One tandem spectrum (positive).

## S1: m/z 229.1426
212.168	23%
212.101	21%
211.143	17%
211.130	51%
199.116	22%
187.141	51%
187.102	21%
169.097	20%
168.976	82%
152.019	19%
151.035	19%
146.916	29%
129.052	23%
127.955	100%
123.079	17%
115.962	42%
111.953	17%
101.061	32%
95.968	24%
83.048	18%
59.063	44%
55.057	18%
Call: Ion formula probably C12H21O4+. This spectrum alone may not be enough to confirm it. Observed at 1.5 min.

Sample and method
Sample origin: Mus musculus
Study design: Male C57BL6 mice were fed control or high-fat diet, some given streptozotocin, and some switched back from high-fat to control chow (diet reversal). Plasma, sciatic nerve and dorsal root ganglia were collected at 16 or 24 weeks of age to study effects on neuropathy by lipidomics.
This injection: material: lipid standards; strain: C57BL/6; run type: standard
Title: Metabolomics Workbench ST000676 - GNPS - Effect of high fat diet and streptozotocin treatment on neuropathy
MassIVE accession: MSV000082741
